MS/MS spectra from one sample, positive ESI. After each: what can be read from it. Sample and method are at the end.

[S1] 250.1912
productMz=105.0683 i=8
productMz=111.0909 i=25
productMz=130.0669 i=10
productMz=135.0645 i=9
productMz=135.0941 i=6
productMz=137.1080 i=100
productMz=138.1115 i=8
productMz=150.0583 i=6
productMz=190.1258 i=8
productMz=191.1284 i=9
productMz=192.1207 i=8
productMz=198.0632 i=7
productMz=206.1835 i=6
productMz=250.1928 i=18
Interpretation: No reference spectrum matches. Ranked ion formulas (unconfirmed): C14H24N3O+ (33% of fragment height). Low-mass fragments fit 137.1080 C8H13N2+. Elutes at 2.5 min.

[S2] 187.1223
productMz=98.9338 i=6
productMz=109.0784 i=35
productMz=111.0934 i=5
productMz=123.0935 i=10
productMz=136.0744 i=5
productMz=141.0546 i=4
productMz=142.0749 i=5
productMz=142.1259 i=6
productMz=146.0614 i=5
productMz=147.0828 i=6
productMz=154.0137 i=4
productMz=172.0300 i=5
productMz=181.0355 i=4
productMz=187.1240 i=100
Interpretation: Ion formula probably C12H15N2+. This scan alone may not settle the call. Elutes at 2.6 min.

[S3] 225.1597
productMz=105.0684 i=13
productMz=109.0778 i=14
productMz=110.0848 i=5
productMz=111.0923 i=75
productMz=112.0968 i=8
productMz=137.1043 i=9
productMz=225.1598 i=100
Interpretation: Likely formula C12H20N2O2 ([M+H]+, ion C12H21N2O2+). This scan alone may not settle the call. Estimated probability 0.73. Elutes at 2.8 min.
Annotated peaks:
  111.0923 C6H11N2+
  225.1598 precursor

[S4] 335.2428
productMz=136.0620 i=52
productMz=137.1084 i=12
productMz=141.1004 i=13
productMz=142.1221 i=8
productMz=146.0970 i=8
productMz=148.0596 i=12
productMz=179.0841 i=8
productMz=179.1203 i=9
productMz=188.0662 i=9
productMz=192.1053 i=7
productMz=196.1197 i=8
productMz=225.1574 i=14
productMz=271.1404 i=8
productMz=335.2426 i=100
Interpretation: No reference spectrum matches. No formula scored well. Low-mass fragments fit 146.0970 C10H12N+, 137.1084 C8H13N2+. Elutes at 2.9 min.

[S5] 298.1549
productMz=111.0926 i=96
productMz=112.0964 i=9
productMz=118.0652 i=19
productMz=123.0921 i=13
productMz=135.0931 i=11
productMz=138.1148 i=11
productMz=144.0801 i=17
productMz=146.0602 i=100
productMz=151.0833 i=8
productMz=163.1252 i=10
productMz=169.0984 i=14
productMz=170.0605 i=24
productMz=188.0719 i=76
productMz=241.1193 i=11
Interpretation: Likely formula C17H19N3O2 ([M+H]+, ion C17H20N3O2+). Estimated probability 0.84. Elutes at 2.9 min.
Annotated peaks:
  111.0926 C6H11N2+
  118.0652 C8H8N+
  123.0921 C7H11N2+
  135.0931 C8H11N2+
  144.0801 C10H10N+
  146.0602 C9H8NO+
  169.0984 C8H13N2O2+
  170.0605 C11H8NO+
  188.0719 C11H10NO2+

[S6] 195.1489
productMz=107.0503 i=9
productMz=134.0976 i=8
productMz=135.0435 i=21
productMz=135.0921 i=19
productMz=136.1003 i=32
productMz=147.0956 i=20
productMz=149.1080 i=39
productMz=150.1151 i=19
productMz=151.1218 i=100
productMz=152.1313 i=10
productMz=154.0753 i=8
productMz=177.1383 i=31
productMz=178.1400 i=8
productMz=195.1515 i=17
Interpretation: Composition C11H19N2O+; not identified further. Estimated probability 0.99. Elutes at 3.0 min.
Annotated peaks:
  107.0503 C7H7O+
  134.0976 C9H12N+
  135.0921 C8H11N2+
  149.1080 C9H13N2+
  177.1383 C11H17N2+
  195.1515 precursor

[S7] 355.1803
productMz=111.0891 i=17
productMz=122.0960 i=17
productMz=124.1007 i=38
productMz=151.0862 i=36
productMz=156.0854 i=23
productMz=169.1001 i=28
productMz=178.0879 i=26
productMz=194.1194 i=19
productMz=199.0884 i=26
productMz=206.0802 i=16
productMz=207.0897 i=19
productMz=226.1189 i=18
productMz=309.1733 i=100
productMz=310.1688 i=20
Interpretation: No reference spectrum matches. No formula scored well. Elutes at 3.0 min.

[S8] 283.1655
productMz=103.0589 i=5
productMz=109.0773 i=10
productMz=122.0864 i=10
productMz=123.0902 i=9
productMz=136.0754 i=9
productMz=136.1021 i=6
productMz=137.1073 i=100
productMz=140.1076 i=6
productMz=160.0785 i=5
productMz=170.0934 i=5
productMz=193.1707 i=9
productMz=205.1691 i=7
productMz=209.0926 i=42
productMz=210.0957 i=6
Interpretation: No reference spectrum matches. Ranked ion formulas (unconfirmed): C14H23N2O4+ (61% of fragment height). Losses from the precursor: C6H10O4 to 137.1073. Low-mass fragments fit 109.0773 C6H9N2+. Elutes at 3.5 min.

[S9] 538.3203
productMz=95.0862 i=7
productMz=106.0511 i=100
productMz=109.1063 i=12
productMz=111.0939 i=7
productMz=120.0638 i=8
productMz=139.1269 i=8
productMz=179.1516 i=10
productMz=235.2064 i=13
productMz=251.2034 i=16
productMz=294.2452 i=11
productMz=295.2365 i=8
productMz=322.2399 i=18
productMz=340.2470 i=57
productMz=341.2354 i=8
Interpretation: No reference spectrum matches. No formula scored well. Low-mass fragments fit 95.0862 C7H11+. Elutes at 3.6 min.

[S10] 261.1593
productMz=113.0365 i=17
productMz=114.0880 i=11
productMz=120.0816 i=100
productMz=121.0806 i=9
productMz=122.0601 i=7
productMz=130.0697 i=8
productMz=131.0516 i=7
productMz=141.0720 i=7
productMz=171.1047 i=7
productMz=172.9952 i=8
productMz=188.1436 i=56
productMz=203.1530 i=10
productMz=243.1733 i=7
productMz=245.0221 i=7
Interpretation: Likely formula C15H20N2O2 ([M+H]+, ion C15H21N2O2+). Estimated probability 0.85. Elutes at 3.7 min.
Annotated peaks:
  120.0816 C8H10N+
  122.0601 C7H8NO+
  188.1436 C13H18N+
  203.1530 C13H19N2+

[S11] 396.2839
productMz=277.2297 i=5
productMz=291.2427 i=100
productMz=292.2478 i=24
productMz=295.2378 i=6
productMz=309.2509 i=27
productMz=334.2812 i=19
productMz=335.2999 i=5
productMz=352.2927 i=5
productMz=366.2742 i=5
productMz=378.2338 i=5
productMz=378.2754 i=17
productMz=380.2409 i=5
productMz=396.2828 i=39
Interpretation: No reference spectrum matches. Ranked ion formulas (unconfirmed): C21H38N3O4+ (67% of fragment height). Top candidate: [M+H]+ of C21H37N3O4. Under C21H38N3O4+: assigned ions: 378.2754 C21H36N3O3+, 366.2742 C20H36N3O3+, 295.2378 C17H31N2O2+, 291.2427 C18H31N2O+, 277.2297 C17H29N2O+. Losses from the precursor: H2O to 378.2754. Elutes at 3.9 min.

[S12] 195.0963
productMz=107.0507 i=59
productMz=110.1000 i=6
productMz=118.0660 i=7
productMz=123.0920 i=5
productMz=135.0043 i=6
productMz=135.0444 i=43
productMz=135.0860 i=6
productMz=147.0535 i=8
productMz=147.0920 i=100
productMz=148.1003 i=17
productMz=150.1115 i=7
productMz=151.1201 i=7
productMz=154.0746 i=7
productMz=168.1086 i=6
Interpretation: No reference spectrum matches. No formula scored well. Low-mass fragments fit 123.0920 C7H11N2+, 118.0660 C8H8N+. Elutes at 4.3 min.

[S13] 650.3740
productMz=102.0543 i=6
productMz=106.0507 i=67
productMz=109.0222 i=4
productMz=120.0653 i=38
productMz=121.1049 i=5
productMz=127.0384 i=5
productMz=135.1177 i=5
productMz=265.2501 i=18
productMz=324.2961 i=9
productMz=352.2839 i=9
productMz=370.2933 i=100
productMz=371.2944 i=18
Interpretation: Ion formula probably C31H56NO13+. Estimated probability 0.65. Elutes at 4.9 min.
Annotated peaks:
  102.0543 C4H8NO2+
  106.0507 C3H8NO3+
  120.0653 C4H10NO3+
  127.0384 C6H7O3+
  135.1177 C10H15+
  352.2839 C21H38NO3+
  370.2933 C21H40NO4+

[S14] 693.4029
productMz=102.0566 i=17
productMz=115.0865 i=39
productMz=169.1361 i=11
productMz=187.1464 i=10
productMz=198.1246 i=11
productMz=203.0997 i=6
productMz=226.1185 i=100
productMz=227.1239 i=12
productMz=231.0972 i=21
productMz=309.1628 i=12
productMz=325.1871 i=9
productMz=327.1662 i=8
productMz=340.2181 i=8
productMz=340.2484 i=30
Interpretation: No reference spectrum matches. No formula scored well. Low-mass fragments fit 115.0865 C5H11N2O+, 102.0566 C4H8NO2+. Elutes at 5.5 min.

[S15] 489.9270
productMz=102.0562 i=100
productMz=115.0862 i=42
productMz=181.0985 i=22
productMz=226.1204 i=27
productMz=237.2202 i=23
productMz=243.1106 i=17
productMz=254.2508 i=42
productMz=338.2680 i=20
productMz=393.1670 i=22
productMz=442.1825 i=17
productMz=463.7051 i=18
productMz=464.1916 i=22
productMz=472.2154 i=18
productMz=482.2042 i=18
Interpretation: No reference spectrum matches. No formula scored well. Low-mass fragments fit 115.0862 C5H11N2O+, 102.0562 C4H8NO2+. Elutes at 5.5 min.

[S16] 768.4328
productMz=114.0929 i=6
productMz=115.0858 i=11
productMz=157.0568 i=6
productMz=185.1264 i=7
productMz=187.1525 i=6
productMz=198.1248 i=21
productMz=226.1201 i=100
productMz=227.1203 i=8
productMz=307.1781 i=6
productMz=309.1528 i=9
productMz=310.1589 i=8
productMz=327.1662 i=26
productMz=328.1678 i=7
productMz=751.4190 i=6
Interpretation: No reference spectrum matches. No formula scored well. Low-mass fragments fit 115.0858 C5H11N2O+, 114.0929 C6H12NO+. Elutes at 5.8 min.

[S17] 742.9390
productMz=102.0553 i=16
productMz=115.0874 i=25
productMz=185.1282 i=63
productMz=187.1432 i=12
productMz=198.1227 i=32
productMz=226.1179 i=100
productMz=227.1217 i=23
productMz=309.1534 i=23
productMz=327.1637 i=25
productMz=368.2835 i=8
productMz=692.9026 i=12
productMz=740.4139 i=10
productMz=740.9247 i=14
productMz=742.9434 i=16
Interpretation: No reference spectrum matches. No formula scored well. Low-mass fragments fit 115.0874 C5H11N2O+, 102.0553 C4H8NO2+. Elutes at 6.0 min.

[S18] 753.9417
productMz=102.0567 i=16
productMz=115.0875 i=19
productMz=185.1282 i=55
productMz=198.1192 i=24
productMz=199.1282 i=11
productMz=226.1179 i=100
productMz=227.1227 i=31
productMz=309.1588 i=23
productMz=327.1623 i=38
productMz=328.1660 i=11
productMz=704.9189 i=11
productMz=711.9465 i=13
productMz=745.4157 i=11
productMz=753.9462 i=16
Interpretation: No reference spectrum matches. No formula scored well. Low-mass fragments fit 115.0875 C5H11N2O+. Elutes at 6.0 min.

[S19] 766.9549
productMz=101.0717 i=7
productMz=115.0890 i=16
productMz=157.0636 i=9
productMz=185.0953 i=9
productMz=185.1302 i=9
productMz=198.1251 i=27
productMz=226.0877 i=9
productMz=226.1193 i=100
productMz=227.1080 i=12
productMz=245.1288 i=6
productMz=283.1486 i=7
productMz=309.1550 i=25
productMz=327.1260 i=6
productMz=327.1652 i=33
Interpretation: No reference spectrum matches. No formula scored well. Low-mass fragments fit 101.0717 C4H9N2O+. Elutes at 6.1 min.

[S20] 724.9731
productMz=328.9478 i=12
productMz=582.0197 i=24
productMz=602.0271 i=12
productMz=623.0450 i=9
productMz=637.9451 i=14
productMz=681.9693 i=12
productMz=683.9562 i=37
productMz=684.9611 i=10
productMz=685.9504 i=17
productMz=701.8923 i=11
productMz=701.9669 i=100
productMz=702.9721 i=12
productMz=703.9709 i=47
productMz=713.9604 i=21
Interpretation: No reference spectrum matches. No formula scored well. Losses from the precursor: HNCO to 681.9693. Elutes at 12.8 min.

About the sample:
Sample origin: Bacillus subtilis
Acquired on: maXis
Run details: genotype: morphotype S; strain: EA-CB0015
Title: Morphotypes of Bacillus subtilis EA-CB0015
